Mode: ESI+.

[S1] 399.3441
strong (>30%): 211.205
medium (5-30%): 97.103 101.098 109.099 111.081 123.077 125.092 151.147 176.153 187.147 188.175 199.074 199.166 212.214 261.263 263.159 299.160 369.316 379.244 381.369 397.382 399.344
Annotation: Best ion formula, uncertain: C24H47O4+. A better scan would help confirm this. (p = 0.85). Retention 535 s.
Candidates for C24H46O4 [M+H]+, with the chance of each: Dilauroyl peroxide, CCCCCCCCCCCC(=O)OOC(=O)CCCCCCCCCCC, p=0.17; none of these, p=0.83
Annotated peaks: m/z 111.081 C7H11O+; m/z 151.147 C11H19+; m/z 187.147 C14H19+; m/z 211.205 C14H27O+; m/z 399.344 C24H47O4+ (precursor)

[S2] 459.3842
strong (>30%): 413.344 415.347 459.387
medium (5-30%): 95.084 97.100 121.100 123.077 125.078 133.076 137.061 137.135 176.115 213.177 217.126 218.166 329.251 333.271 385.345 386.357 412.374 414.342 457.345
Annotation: Mass differences fit C2H6O to 413.344. By mass alone: 97.100 C7H13+. Formula: undetermined. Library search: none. Retention 545 s.

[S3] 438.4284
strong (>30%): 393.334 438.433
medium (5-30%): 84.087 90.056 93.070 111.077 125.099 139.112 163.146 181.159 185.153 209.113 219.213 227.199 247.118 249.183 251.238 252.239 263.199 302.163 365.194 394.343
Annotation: By mass alone: 139.112 C9H15O+, 93.070 C7H9+. Formula: undetermined. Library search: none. Retention 550 s.

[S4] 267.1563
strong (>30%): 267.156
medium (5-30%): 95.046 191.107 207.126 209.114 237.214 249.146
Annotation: Best ion formula, uncertain: C13H24NaO4+. (p = 0.51). Retention 564 s.
Annotated peaks: m/z 95.046 C4H8NaO+; m/z 209.114 C10H18NaO3+ loss of C3H6O; m/z 249.146 C13H22NaO3+ loss of H2O; m/z 267.156 C13H24NaO4+ (precursor)

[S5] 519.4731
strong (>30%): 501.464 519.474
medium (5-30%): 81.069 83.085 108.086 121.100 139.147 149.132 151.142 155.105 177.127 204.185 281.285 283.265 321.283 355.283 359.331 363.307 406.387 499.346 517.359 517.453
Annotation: Mass differences fit H2O to 501.464. Formula candidates: C34H63O3+ 0.78; C29H63N2O5+ 0.17. Top candidate: [M+H]+ of C34H62O3. Assuming C34H63O3+: assigned ions: 501.464 C34H61O2+, 359.331 C25H43O+, 281.285 C19H37O+, 177.127 C12H17O+, 149.132 C11H17+, 139.147 C10H19+, 121.100 C9H13+, 83.085 C6H11+, 81.069 C6H9+. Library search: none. Retention 563 s.

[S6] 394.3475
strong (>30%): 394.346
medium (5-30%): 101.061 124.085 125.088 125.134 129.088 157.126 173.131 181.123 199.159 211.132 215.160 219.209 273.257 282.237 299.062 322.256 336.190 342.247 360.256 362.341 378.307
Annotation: By mass alone: 101.061 C5H9O2+. Formula: undetermined. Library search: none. Retention 545 s.

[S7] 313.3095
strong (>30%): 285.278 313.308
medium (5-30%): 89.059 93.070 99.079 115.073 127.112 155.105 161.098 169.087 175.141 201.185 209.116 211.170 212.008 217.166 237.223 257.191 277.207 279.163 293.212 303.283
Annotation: Ion C20H41O2+, likely [M+H]+ of C20H40O2; structure open. (p = 0.89). Retention 557 s.
Candidates for C20H40O2 [M+H]+, with the chance of each: ethyl stearate, CCCCCCCCCCCCCCCCCC(=O)OCC, p=0.46; Octyl laurate, CCCCCCCCCCCC(=O)OCCCCCCCC, p=0.03; none of these, p=0.51
Annotated peaks: m/z 93.070 C7H9+; m/z 99.079 C6H11O+; m/z 127.112 C8H15O+; m/z 201.185 C12H25O2+; m/z 285.278 C18H37O2+ loss of C2H4; m/z 313.308 C20H41O2+ (precursor)

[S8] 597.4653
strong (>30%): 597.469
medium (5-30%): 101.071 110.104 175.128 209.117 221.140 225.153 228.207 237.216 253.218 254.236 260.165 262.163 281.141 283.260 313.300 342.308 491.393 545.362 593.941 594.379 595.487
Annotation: By mass alone: 101.071 C4H9N2O+. Formula: undetermined. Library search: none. Retention 560 s.

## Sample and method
Species: Homo sapiens
Mass spectrometer: maXis
Preparation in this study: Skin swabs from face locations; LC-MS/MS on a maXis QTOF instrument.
Time: day 1, 8 hours after first use
Material: facial skin swab
Treatment: Colgate facial cleanser
Title: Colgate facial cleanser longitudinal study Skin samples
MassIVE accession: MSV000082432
